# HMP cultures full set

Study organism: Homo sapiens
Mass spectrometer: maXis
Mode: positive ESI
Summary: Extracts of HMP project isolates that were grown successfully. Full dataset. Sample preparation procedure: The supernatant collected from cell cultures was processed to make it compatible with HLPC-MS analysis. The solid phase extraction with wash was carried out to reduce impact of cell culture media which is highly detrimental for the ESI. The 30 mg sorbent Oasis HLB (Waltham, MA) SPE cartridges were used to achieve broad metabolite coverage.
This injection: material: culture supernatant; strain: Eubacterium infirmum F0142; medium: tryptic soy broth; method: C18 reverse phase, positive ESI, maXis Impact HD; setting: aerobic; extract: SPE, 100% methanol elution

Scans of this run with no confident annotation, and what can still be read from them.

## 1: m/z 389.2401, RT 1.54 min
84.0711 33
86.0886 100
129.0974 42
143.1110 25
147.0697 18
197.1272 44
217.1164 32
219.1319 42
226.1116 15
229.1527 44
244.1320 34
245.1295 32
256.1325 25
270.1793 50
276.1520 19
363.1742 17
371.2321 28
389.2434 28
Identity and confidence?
Best ion formula, uncertain: C17H33N4O6+. A better scan would help confirm this.

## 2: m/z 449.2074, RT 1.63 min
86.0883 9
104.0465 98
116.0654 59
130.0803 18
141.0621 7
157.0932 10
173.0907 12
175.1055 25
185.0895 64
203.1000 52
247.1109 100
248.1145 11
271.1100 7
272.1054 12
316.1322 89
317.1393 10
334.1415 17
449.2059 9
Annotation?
[M+H]+ of C18H32N4O7S; a weak lead is CSCCC(NC(=O)C(NC(=O)C(N)C(C)O)C(C)O)C(=O)N1CCCC1C(=O)O or something close to it. Likely class: Carboxylic acids and derivatives.
Ranked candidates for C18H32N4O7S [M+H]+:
CSCCC(NC(=O)C(NC(=O)C(N)C(C)O)C(C)O)C(=O)N1CCCC1C(=O)O (57%)
other (43%)
Annotated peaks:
173.0907 C7H13N2O3+
247.1109 C10H19N2O3S+
271.1100 C12H19N2O3S+ (loss of C6H14N2O4)
272.1054 C11H18N3O3S+ (loss of C7H15NO4)
316.1322 C13H22N3O4S+ (loss of C5H11NO3)
334.1415 C13H24N3O5S+ (loss of C5H9NO2)
449.2059 C18H33N4O7S+ precursor

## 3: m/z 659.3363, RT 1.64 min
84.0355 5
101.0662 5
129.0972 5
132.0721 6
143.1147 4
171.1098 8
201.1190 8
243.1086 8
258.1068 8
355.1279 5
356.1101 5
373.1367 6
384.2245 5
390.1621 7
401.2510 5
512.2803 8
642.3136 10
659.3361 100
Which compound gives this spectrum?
Likely formula C27H46N8O11 ([M+H]+, ion C27H47N8O11+). A better scan would help confirm this.
Annotated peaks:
258.1068 C10H16N3O5+
373.1367 C14H21N4O8+
659.3361 C27H47N8O11+ precursor

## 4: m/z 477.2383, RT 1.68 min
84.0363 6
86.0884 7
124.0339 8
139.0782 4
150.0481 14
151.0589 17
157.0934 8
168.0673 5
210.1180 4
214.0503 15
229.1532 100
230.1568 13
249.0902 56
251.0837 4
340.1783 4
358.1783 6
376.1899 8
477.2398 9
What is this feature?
Likely formula C20H36N4O7S ([M+H]+, ion C20H37N4O7S+). Likely class: Polypeptides. A better scan would help confirm this.
Ranked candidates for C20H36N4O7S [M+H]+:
CCC(C)C(NC(=O)C1CCCN1C(=O)C(CCS(C)=O)NC(=O)C(N)C(C)O)C(=O)O (in silico) (7%)
CC(C)CC(NC(=O)C1CCCN1C(=O)C(CCS(C)=O)NC(=O)C(N)C(C)O)C(=O)O (in silico) (3%)
other (90%)
Annotated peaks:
150.0481 C9H10S+•
151.0589 C5H11O5+
214.0503 C12H8NO3+
229.1532 C11H21N2O3+
340.1783 C14H30NO6S+ (loss of C6H7N3O)
358.1783 C16H28N3O4S+ (loss of C4H9NO3)
376.1899 C16H30N3O5S+ (loss of C4H7NO2)
477.2398 C20H37N4O7S+ precursor

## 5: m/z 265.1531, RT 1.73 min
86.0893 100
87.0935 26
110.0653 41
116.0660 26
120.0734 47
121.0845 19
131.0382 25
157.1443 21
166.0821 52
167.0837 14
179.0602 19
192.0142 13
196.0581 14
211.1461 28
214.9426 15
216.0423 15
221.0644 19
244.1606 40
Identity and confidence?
Best ion formula, uncertain: C14H21N2O3+. A better scan would help confirm this. Some main peaks are unassigned, so the spectrum may be mixed.

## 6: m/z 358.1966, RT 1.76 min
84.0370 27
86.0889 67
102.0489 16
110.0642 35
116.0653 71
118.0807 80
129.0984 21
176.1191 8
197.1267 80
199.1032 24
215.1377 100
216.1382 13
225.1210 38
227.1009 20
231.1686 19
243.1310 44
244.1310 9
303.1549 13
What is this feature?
Likely formula C16H27N3O6 ([M+H]+, ion C16H28N3O6+).

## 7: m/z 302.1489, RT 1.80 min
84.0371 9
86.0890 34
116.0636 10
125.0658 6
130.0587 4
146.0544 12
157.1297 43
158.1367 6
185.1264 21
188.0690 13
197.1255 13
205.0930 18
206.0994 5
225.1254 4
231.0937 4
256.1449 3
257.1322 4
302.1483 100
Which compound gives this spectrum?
Best ion formula, uncertain: C16H20N3O3+. A better scan would help confirm this. Some main peaks are unassigned, so the spectrum may be mixed.

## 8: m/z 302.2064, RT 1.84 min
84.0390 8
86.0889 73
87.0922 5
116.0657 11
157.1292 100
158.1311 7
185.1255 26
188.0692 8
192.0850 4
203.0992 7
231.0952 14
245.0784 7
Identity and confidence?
Likely formula C14H27N3O4 ([M+H]+, ion C14H28N3O4+). Some main peaks are unassigned, so the spectrum may be mixed.

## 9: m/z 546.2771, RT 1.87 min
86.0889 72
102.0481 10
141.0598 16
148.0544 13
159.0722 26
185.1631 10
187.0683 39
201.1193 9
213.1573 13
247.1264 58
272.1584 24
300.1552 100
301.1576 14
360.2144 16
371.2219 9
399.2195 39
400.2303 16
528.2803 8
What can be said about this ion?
Likely formula C23H39N5O10 ([M+H]+, ion C23H40N5O10+). A better scan would help confirm this.
Annotated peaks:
187.0683 C5H9N5O3+•
272.1584 C12H22N3O4+
300.1552 C13H22N3O5+

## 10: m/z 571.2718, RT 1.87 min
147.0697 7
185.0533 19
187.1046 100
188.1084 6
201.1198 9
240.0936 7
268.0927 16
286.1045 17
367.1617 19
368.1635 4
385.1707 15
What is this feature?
Likely formula C24H38N6O10 ([M+H]+, ion C24H39N6O10+).
Annotated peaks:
240.0936 C5H14N5O6+
268.0927 C11H14N3O5+
385.1707 C16H25N4O7+ (loss of C8H14N2O3)

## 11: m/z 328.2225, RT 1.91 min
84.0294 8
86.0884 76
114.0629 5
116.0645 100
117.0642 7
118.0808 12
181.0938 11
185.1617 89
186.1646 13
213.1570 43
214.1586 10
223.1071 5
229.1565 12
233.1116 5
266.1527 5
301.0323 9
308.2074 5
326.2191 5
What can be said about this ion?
Composition C16H30N3O4+; not identified further. A better scan would help confirm this. Some main peaks are unassigned, so the spectrum may be mixed.

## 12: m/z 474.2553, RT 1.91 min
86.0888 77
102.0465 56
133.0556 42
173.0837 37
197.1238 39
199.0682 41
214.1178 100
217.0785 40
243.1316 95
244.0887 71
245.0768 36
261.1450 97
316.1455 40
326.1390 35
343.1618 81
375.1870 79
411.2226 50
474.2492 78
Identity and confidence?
No confident formula. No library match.

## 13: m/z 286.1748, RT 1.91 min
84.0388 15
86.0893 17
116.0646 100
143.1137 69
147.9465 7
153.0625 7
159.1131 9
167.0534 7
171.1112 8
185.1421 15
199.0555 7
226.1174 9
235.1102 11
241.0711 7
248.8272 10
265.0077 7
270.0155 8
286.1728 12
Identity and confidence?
Best ion formula, uncertain: C13H24N3O4+. A better scan would help confirm this. Some main peaks are unassigned, so the spectrum may be mixed.

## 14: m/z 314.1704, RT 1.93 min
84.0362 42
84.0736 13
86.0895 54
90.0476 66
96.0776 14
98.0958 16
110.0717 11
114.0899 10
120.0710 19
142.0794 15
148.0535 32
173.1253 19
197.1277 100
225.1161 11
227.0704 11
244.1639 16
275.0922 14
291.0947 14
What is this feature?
Composition C14H24N3O5+; not identified further. A better scan would help confirm this.

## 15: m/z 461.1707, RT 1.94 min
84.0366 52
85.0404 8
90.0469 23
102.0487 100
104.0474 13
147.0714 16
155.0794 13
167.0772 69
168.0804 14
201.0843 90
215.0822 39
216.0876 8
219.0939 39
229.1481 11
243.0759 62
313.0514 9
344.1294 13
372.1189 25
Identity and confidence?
Likely formula C18H28N4O8S ([M+H]+, ion C18H29N4O8S+).
Ranked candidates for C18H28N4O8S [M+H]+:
CSCCC(NC(=O)C1CCC(=O)N1)C(=O)NC(CCC(=O)O)C(=O)NC(C)C(=O)O (in silico) (21%)
other (79%)
Annotated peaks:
90.0469 C7H6+•
215.0822 C12H11N2O2+
219.0939 C12H15N2S+
229.1481 C10H21N4S+
372.1189 C15H22N3O6S+ (loss of C3H7NO2)

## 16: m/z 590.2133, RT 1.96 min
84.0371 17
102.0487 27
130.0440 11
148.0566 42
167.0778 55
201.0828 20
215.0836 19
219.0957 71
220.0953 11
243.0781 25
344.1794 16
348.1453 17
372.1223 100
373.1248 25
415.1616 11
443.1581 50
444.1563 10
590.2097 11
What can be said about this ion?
Likely formula C23H35N5O11S ([M+H]+, ion C23H36N5O11S+).
Ranked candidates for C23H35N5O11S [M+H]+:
CSCCC(NC(=O)C1CCC(=O)N1)C(=O)NC(CCC(=O)O)C(=O)NC(C)C(=O)NC(CCC(=O)O)C(=O)O (in silico) (21%)
other (79%)
Annotated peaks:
220.0953 C12H14NO3+
590.2097 C23H36N5O11S+ precursor

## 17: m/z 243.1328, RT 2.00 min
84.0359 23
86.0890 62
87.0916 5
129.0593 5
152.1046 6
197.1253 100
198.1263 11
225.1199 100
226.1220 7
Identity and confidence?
Composition C11H19N2O4+; not identified further. A better scan would help confirm this.

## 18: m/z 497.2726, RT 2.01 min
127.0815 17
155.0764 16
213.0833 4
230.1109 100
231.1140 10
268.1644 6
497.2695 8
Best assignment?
[M+H]+ of C22H36N6O7; a weak lead is CCC(C)C(NC(=O)C1CCCN1C(=O)CN)C(=O)N1CCCC1C(=O)NC(CC(N)=O)C(=O)O or something close to it.
Ranked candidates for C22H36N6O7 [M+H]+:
CCC(C)C(NC(=O)C1CCCN1C(=O)CN)C(=O)N1CCCC1C(=O)NC(CC(N)=O)C(=O)O (30%)
CC(C)CC(NC(=O)C1CCCN1C(=O)CN)C(=O)N1CCCC1C(=O)NC(CC(N)=O)C(=O)O (in silico) (10%)
other (60%)
Annotated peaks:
213.0833 C4H13N4O6+
230.1109 C7H14N6O3+•
268.1644 C13H22N3O3+
497.2695 C22H37N6O7+ precursor

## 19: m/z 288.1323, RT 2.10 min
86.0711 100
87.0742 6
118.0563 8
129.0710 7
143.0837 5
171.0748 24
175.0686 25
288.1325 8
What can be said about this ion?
Best ion formula, uncertain: C15H18N3O3+. A better scan would help confirm this.
Annotated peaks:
86.0711 C3H8N3+
171.0748 C7H11N2O3+ (loss of C8H7N)
288.1325 C15H18N3O3+ precursor

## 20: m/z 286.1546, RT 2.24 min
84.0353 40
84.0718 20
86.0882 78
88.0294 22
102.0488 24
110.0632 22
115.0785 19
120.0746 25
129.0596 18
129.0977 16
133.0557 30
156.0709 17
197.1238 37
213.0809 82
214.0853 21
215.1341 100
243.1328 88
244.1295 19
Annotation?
Best ion formula, uncertain: C16H20N3O2+. This ion alone may not settle the call. Some main peaks are unassigned, so the spectrum may be mixed.

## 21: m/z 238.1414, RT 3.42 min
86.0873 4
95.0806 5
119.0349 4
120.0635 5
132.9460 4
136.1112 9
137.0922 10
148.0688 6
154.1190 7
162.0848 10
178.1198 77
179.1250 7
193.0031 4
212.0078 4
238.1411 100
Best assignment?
Best ion formula, uncertain: C11H21NNaO3+.
Ranked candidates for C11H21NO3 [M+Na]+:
ethyl 7-acetamidoheptanoate, CCOC(=O)CCCCCCNC(C)=O (10%)
other (90%)
Annotated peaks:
136.1112 C9H14N+ (loss of C2H7NaO3)
137.0922 C7H14NaO+ (loss of C4H7NO2)
154.1190 C7H17NNaO+ (loss of C4H4O2)
178.1198 C9H17NNaO+ (loss of C2H4O2)
238.1411 C11H21NNaO3+ precursor

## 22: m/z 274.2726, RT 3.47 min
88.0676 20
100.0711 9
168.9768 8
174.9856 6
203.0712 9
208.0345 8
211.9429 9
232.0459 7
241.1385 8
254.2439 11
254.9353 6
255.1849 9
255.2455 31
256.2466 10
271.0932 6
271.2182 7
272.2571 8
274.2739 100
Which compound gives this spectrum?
Best ion formula, uncertain: C16H36NO2+. A better scan would help confirm this.

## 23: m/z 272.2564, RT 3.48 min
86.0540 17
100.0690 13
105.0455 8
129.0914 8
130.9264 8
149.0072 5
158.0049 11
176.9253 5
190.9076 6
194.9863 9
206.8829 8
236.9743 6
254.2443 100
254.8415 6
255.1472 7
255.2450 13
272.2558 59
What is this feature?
Composition C16H34NO2+; not identified further. A better scan would help confirm this.

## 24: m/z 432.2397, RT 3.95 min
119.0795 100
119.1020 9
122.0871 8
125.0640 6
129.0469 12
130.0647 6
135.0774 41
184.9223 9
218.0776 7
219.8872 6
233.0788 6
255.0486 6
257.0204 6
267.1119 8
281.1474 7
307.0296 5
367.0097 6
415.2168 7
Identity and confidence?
Best ion formula, uncertain: C24H34NO6+.

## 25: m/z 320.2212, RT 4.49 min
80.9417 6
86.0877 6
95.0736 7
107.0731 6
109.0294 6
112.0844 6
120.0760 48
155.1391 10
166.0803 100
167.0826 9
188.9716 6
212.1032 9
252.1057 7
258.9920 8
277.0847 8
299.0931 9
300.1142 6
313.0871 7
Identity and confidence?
Composition C19H30NO3+; not identified further. Some main peaks are unassigned, so the spectrum may be mixed.
